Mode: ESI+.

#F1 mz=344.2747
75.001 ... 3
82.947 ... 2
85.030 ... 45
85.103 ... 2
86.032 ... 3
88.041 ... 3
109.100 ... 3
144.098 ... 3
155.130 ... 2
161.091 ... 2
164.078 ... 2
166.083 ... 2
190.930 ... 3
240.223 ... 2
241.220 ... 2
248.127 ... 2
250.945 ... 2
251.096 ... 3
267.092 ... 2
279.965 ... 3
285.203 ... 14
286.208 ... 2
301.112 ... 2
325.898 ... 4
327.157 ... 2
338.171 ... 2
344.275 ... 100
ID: Losses from the precursor: C3H9N to 285.203. No formula scored well. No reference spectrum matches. RT 297 s.

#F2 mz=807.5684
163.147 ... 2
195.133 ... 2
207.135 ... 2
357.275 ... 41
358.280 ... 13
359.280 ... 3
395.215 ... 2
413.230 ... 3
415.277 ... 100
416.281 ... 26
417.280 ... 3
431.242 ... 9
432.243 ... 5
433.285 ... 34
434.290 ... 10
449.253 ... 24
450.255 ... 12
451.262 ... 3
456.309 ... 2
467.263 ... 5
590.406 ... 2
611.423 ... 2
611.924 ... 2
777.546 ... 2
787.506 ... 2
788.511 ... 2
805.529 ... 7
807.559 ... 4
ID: Ion formula C48H80NaO8+; adduct and structure open. This scan alone may not settle the call. RT 311 s.

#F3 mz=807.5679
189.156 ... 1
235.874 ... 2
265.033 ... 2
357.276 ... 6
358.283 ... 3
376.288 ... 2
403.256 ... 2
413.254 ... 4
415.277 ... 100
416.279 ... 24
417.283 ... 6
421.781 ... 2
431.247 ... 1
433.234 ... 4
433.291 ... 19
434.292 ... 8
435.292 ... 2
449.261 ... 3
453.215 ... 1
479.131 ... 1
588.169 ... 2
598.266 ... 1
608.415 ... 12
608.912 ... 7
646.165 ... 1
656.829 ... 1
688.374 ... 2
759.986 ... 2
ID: Ion formula C48H80NaO8+; adduct and structure open. Some main peaks are unassigned, so the spectrum may be mixed. RT 316 s.

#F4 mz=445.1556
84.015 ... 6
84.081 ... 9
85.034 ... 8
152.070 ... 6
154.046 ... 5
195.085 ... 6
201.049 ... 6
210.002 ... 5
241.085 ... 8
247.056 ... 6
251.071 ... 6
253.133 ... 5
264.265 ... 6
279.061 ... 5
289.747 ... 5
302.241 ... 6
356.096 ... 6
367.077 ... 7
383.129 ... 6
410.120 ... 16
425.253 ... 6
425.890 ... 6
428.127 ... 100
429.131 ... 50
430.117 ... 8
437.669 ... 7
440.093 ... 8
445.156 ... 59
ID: Losses from the precursor: NH3 to 428.127, H2O + NH3 to 410.120. Small ions: 84.081 C5H10N+. No formula scored well. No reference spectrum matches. RT 301 s.

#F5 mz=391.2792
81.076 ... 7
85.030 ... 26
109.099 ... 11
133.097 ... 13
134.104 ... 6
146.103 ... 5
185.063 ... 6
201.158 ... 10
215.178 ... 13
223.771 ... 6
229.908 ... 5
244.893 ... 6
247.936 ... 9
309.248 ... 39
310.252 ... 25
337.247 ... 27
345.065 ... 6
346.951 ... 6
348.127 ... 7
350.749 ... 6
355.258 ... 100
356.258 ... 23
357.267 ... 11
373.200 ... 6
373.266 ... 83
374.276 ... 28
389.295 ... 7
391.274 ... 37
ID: Losses from the precursor: H2O to 373.266, 2 H2O to 355.258, 3 H2O to 337.247. No formula scored well. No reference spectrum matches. RT 297 s.

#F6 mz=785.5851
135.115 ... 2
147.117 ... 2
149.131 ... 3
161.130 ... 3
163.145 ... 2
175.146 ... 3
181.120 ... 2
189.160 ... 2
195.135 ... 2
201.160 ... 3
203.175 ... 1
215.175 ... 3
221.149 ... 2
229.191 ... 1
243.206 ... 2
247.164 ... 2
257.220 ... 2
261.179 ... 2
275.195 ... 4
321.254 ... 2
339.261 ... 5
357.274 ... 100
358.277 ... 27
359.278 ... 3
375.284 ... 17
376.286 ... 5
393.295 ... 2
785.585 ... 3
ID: Ion formula probably C48H79O8+. The selected precursor is its M+2 isotope peak. RT 311 s.

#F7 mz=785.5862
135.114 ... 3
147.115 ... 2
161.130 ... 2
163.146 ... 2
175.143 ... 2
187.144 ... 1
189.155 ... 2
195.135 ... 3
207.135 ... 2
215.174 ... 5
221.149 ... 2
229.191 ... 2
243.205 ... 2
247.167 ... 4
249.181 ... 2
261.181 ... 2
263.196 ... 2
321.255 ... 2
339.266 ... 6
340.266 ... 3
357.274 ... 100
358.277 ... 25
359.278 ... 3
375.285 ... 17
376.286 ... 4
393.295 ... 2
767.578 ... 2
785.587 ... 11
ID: Ion formula C48H81O8+; adduct and structure open. This scan alone may not settle the call. Some main peaks are unassigned, so the spectrum may be mixed. RT 315 s.

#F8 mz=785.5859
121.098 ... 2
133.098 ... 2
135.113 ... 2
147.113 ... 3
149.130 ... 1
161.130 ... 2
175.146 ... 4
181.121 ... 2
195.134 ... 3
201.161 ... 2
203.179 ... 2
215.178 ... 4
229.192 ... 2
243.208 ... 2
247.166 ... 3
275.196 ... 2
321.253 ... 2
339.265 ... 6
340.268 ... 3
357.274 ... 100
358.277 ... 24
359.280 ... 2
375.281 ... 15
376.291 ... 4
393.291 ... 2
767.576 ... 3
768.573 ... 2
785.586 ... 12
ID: Ion formula probably C48H79O8+. The selected precursor is its M+2 isotope peak. RT 316 s.

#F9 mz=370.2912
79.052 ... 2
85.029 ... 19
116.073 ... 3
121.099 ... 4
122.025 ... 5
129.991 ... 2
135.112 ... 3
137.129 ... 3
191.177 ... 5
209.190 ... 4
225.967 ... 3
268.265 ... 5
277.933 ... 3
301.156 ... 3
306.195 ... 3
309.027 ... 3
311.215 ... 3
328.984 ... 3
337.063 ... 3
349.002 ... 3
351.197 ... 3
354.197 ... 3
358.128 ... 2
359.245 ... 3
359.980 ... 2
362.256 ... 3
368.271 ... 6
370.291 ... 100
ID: Small ions: 135.112 C5H15N2O2+, 85.029 C4H5O2+. No formula scored well. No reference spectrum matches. RT 313 s.

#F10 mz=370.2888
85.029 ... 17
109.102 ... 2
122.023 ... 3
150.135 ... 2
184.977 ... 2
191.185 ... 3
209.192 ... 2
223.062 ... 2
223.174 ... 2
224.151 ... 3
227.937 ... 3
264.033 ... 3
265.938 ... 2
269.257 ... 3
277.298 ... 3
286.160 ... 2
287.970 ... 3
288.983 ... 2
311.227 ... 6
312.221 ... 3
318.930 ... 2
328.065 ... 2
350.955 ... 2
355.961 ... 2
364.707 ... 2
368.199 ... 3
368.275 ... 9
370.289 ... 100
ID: Small ions: 109.102 C8H13+, 85.029 C4H5O2+. No formula scored well. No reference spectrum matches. RT 314 s.

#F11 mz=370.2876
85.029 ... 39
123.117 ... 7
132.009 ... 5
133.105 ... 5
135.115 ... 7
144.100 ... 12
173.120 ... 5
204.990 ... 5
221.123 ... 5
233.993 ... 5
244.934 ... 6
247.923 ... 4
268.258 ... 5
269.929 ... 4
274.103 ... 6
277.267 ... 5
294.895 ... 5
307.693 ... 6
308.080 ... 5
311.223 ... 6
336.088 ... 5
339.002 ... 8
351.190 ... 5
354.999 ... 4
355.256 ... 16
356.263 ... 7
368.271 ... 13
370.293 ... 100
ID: Small ions: 123.117 C9H15+, 85.029 C4H5O2+. No formula scored well. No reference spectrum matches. RT 317 s.

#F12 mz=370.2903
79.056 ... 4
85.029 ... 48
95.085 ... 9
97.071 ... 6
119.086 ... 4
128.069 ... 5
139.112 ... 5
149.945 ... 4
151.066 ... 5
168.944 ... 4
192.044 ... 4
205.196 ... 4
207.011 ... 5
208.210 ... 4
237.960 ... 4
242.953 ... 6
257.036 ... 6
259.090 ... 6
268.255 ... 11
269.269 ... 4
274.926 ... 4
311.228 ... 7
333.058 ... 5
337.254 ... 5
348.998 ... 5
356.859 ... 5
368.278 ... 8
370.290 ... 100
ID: Small ions: 119.086 C9H11+, 95.085 C7H11+, 85.029 C4H5O2+. No formula scored well. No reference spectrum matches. RT 319 s.

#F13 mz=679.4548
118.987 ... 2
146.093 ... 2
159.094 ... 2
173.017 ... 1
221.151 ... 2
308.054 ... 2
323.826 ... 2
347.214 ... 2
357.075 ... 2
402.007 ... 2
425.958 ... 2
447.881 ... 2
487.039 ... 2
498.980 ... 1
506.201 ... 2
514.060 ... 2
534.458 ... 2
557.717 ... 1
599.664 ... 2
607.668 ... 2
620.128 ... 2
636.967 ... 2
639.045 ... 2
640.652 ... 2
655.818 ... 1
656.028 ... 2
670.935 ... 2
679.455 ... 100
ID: Ion formula probably C33H68NaO12+. Another ion of the same compound would help confirm this. RT 309 s.

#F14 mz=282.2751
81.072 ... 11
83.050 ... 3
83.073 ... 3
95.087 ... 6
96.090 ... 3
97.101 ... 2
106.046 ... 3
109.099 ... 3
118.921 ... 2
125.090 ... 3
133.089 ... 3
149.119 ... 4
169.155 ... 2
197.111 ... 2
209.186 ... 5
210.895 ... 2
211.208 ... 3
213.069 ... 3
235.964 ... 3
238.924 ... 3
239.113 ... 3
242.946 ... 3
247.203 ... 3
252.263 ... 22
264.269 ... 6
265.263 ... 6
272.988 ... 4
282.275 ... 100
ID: Losses from the precursor: CH2O to 252.263. No formula scored well. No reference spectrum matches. RT 325 s.

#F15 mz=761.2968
183.091 ... 4 [C12H11N2+]
213.109 ... 4 [C6H17N2O6+]
232.125 ... 5
241.128 ... 13
245.163 ... 5
287.252 ... 4
299.135 ... 60
300.136 ... 7
301.156 ... 8 [C17H21N2O3+]
302.147 ... 4
303.166 ... 6 [C12H23N4O5+]
445.150 ... 4
450.933 ... 5
475.162 ... 100
476.108 ... 7 [C24H18N3O8+]
476.173 ... 30
477.168 ... 10
483.002 ... 5
513.199 ... 4
584.248 ... 6
615.061 ... 4
679.317 ... 4
682.489 ... 5
698.078 ... 5
706.600 ... 6
737.085 ... 5
759.609 ... 7
761.299 ... 11 [C39H45N4O12+ (precursor)]
ID: Ion C39H45N4O12+, likely [M+H]+ of C39H44N4O12; structure open. This scan alone may not settle the call. Estimated probability 0.71. RT 299 s.
Possible structures for C39H44N4O12 [M+H]+ (probability): Bilirubin glucuronide, C=CC1=C(C)C(=Cc2[nH]c(Cc3[nH]c(C=C4NC(=O)C(C)=C4C=C)c(C)c3CCC(=O)O)c(CCC(=O)OC3OC(C(=O)O)C(O)C(O)C3O)c2C)NC1=O: 14%; mono(glucosyluronic acid)bilirubin, C=CC1=C(C)C(=Cc2[nH]c(Cc3[nH]c(C=C4NC(=O)C(C)=C4C=C)c(C)c3CCC(=O)OC3OC(C(=O)O)C(O)C(O)C3O)c(CCC(=O)O)c2C)NC1=O: 10%; C=CC1=C(C)C(=Cc2[nH]c(Cc3[nH]c(C=C4NC(=O)C(C)=C4C=C)c(C)c3CCC(=O)O)c(CCC(=O)OC3C(O)OC(C(=O)O)C(O)C3O)c2C)NC1=O: 4%; C=CC1=C(C)C(=CC2=NC(Cc3[nH]c(C=C4NC(=O)C(C)=C4C=C)c(C)c3CCC(=O)OC3OC(C(=O)O)C(O)C(O)C3O)C(CCC(=O)O)=C2C)NC1=O: 3%; something else: 69%

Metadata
Source: Homo sapiens
Acquired on: impact
Preparation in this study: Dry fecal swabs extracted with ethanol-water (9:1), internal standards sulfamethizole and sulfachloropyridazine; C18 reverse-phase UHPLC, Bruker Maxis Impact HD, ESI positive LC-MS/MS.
Sample metadata: clinical group: healthy; material: feces; time: day 2; method: C18 reverse phase, ESI positive, Maxis Impact HD; extract: ethanol-water (9:1)
Study: Malawi Legume Study
